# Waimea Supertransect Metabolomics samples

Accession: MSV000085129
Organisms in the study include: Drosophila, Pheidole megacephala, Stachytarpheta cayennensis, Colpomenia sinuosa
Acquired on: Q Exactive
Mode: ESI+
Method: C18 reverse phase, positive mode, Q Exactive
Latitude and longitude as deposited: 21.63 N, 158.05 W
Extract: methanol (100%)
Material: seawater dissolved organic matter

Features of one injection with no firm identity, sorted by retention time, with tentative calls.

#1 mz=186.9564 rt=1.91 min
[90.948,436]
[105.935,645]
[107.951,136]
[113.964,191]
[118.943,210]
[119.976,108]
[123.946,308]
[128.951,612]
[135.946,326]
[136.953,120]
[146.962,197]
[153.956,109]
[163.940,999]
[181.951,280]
Reads as inorganic or metal-containing ion. (p = 0.80)

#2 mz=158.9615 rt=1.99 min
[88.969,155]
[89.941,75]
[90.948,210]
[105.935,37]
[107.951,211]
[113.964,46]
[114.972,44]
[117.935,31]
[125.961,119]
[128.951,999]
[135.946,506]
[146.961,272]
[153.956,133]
Reads as inorganic or metal-containing ion. (p = 0.80)

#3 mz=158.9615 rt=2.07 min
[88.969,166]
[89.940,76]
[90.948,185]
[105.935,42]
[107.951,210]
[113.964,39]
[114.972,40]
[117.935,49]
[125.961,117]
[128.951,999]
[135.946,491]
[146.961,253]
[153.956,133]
Reads as inorganic or metal-containing ion. (p = 0.80)

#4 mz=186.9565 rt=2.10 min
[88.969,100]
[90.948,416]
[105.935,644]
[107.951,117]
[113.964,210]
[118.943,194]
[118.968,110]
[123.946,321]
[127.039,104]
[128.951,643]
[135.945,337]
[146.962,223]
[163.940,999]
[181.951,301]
Reads as inorganic or metal-containing ion. (p = 0.80)

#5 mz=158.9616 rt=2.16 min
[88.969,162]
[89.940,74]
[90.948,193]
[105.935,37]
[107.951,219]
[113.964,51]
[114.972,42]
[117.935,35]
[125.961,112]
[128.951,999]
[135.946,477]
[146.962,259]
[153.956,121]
Reads as inorganic or metal-containing ion. (p = 0.80)

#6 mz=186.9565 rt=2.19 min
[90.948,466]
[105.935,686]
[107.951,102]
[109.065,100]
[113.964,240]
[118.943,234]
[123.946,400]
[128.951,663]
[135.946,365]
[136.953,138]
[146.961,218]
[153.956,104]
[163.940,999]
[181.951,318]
Reads as inorganic or metal-containing ion. (p = 0.80)

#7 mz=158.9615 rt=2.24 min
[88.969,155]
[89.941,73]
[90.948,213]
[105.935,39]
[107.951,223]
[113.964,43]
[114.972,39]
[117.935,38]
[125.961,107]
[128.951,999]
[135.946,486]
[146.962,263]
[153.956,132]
Reads as inorganic or metal-containing ion. (p = 0.80)

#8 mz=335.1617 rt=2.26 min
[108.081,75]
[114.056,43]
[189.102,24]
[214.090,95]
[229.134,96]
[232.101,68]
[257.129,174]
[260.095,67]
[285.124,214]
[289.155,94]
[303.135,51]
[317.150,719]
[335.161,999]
C17H23N2O5+; most likely C17H22N2O5 as [M+H]+. No structure assigned. (p = 0.87).
Fragment ions: 108.081: C7H10N+; 114.056: C5H8NO2+; 229.134: C14H17N2O+; 257.129: C15H17N2O2+ (loss of C2H6O3); 285.124: C16H17N2O3+ (loss of CH6O2); 289.155: C16H21N2O3+ (loss of CH2O2); 303.135: C16H19N2O4+ (loss of CH4O); 317.150: C17H21N2O4+ (loss of H2O); 335.161: C17H23N2O5+ (precursor)

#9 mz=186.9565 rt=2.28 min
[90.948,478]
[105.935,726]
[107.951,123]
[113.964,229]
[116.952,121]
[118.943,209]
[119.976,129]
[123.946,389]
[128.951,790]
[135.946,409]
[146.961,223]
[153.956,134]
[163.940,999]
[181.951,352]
Reads as inorganic or metal-containing ion. (p = 0.80)

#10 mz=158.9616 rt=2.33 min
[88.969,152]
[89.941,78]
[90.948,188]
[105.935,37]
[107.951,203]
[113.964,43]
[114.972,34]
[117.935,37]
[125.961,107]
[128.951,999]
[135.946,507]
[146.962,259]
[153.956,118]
Reads as inorganic or metal-containing ion. (p = 0.80)

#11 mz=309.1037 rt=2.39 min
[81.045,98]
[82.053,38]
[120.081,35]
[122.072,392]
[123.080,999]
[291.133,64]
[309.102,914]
Ion formula probably C13H17N4O3S+. (p = 0.66).
Fragment ions: 81.045: C4H5N2+; 122.072: C6H8N3+; 123.080: C6H9N3+•; 309.102: C13H17N4O3S+ (precursor)
Structure candidates, most likely first: cycotiamine, CC(=C1CCOC(=O)S1)N(C=O)Cc1cnc(C)nc1N as [M+H]+, p=0.30; Cc1ncc(C[n+]2csc(CCOC(=O)O)c2C)c(N)n1 as [M]+ (in silico), p=0.06; not listed, p=0.64

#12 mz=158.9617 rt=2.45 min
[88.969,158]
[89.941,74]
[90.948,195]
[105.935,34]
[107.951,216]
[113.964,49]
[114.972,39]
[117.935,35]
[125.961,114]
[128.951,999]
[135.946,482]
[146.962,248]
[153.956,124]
Reads as inorganic or metal-containing ion. (p = 0.80)

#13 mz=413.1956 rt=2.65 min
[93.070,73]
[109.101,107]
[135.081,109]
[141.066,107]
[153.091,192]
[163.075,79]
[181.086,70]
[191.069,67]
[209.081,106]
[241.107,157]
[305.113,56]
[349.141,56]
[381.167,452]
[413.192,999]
Fragments with one fitting formula: 141.066 C6H9N2O2+, 109.101 C8H13+, 93.070 C7H9+.

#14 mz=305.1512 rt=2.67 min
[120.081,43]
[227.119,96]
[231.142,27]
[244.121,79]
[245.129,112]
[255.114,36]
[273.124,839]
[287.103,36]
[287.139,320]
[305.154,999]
Tentative formulas, best first: C16H21N2O4+, score 0.67. Top candidate: [M+H]+ of C16H20N2O4. Under C16H21N2O4+: peaks explained: 287.139 C16H19N2O3+, 273.124 C15H17N2O3+, 255.114 C15H15N2O2+, 245.129 C14H17N2O2+, 227.119 C14H15N2O+, 120.081 C8H10N+. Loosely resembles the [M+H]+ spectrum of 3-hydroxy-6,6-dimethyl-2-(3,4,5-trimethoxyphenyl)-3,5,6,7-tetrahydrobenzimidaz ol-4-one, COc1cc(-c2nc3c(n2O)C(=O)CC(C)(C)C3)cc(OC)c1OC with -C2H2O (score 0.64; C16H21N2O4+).

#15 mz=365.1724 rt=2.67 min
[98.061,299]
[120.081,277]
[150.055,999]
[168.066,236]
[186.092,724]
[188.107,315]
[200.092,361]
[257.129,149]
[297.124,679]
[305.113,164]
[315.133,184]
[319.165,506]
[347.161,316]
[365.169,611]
Tentative formulas, best first: C18H25N2O6+, score 0.58. Top candidate: [M+H]+ of C18H24N2O6. Under C18H25N2O6+: peaks explained: 347.161 C18H23N2O5+, 319.165 C17H23N2O4+, 297.124 C17H17N2O3+, 257.129 C15H17N2O2+, 200.092 C9H14NO4+, 188.107 C12H14NO+, 186.092 C12H12NO+, 168.066 C8H10NO3+, 150.055 C8H8NO2+, 120.081 C8H10N+, 98.061 C5H8NO+.

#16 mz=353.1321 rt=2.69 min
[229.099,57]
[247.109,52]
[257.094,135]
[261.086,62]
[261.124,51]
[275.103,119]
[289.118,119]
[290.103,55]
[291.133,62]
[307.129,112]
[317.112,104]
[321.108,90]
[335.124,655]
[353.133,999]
Mass differences fit H2O to 335.124, 2 H2O to 317.112, CH2O2 to 307.129, CH2O2 + H2O to 289.118. Tentative formulas, best first: C14H22N2NaO7+, score 0.79. Top candidate: [M+Na]+ of C14H22N2O7. Under C14H22N2NaO7+: main product ions: 335.124 C14H20N2NaO6+, 321.108 C13H18N2NaO6+, 307.129 C13H20N2NaO5+, 291.133 C13H20N2NaO4+, 289.118 C13H18N2NaO4+, 275.103 C14H15N2O4+, 261.086 C11H14N2NaO4+, 257.094 C14H13N2O3+, 247.109 C13H15N2O3+, 229.099 C13H13N2O2+.

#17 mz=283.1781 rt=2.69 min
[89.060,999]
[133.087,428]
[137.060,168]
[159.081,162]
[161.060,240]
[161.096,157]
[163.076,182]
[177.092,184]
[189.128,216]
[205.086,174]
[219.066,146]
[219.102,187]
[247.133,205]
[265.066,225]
Fragments with one fitting formula: 133.087 C6H13O3+, 89.060 C4H9O2+. Commonly read as 133.087 (polyethylene glycol unit), 89.060 (polyethylene glycol unit), though other structures fit.

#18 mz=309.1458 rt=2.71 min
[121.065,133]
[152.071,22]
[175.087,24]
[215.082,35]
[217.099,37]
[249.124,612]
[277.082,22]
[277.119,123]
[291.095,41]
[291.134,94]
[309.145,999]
C15H21N2O5+; most likely C15H20N2O5 as [M+H]+. No structure assigned. (p = 0.70).
Fragment ions: 121.065: C8H9O+; 215.082: C12H11N2O2+ (loss of C3H10O3); 217.099: C12H13N2O2+ (loss of C3H8O3); 249.124: C13H17N2O3+ (loss of C2H4O2); 277.119: C14H17N2O4+ (loss of CH4O); 291.134: C15H19N2O4+ (loss of H2O); 309.145: C15H21N2O5+ (precursor)

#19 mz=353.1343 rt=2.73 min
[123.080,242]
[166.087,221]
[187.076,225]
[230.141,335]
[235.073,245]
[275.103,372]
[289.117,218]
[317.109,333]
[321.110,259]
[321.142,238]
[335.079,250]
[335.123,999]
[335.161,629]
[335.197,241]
Mass differences fit CH4O to 321.110.

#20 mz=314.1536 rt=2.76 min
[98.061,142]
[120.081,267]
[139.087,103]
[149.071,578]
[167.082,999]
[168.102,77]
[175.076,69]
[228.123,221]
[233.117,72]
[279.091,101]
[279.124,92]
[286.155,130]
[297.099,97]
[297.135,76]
Fragments with one fitting formula: 120.081 C8H10N+. Commonly read as 120.081 (phenylalanine immonium), though other structures fit. Tentative formulas, best first: C14H24N3O3S+, score 0.26.

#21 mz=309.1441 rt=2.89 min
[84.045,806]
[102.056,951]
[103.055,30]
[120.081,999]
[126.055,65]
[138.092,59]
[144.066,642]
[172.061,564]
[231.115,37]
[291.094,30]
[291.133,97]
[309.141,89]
C15H21N2O5+; most likely C15H20N2O5 as [M+H]+. No structure assigned. (p = 0.89).
Fragment ions: 84.045: C4H6NO+; 102.056: C4H8NO2+; 120.081: C8H10N+; 126.055: C6H8NO2+; 138.092: C8H12NO+; 144.066: C6H10NO3+; 172.061: C7H10NO4+
Structure candidates for C15H20N2O5 [M+H]+, most likely first: CC(=O)NC(CCC(=O)O)C(=O)NCC(O)c1ccccc1 (in silico), p=0.11; COC(=O)C(Cc1ccccc1)NC(=O)C(N)CCC(=O)O, p=0.09; not listed, p=0.80

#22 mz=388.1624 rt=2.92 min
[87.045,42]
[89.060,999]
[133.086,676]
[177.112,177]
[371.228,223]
C17H26NO9+; most likely C17H22O9 as [M+NH4]+. No structure assigned. (p = 0.87).
Fragment ions: 87.045: C4H7O2+; 89.060: C4H9O2+; 133.086: C6H13O3+; 177.112: C8H17O4+

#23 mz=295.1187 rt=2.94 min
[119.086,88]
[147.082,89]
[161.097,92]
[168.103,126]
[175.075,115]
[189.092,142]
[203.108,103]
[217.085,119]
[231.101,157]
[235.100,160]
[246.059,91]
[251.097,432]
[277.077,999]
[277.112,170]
Ion formula probably C15H19O6+.

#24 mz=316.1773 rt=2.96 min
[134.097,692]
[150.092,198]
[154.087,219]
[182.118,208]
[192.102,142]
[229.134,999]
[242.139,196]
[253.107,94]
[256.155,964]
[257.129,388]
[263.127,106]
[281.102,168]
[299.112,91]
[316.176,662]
Fragments with one fitting formula: 134.097 C9H12N+.

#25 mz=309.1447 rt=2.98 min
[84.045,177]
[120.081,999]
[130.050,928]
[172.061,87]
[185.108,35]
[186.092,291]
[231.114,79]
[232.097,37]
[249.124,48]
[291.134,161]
C15H21N2O5+; most likely C15H20N2O5 as [M+H]+. No structure assigned. This scan alone may not settle the call. (p = 0.71).
Fragment ions: 84.045: C4H6NO+; 120.081: C8H10N+; 130.050: C5H8NO3+; 172.061: C7H10NO4+; 186.092: C12H12NO+; 231.114: C13H15N2O2+ (loss of C2H6O3); 249.124: C13H17N2O3+ (loss of C2H4O2); 291.134: C15H19N2O4+ (loss of H2O)

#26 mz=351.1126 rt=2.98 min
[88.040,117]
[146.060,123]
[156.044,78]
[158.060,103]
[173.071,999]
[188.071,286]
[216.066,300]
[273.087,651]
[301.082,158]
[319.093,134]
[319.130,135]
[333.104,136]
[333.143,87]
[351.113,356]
Reads as calcium adduct ion (CaC14H21N3O5+). (p = 0.55)

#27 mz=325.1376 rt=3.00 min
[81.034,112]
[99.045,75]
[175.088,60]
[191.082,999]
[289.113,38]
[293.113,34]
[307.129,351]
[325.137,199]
Reads as calcium adduct ion (CaC10H27N3O4S+). (p = 0.59)

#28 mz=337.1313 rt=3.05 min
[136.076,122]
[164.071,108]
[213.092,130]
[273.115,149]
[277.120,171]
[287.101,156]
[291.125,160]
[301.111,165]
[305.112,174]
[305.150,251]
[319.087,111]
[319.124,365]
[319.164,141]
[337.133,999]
Mass differences fit 2 H2O to 301.111.

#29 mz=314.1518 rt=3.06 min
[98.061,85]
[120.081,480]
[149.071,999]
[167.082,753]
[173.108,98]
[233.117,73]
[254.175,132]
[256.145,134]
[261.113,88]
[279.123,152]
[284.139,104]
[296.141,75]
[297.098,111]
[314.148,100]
Tentative formulas, best first: C17H20N3O3+, score 0.51. Top candidate: [M+H]+ of C17H19N3O3. Under C17H20N3O3+: peaks explained: 296.141 C17H18N3O2+, 284.139 C16H18N3O2+, 256.145 C15H18N3O+, 233.117 C14H17O3+, 173.108 C11H13N2+, 167.082 C8H11N2O2+, 149.071 C8H9N2O+, 120.081 C8H10N+, 98.061 C5H8NO+.
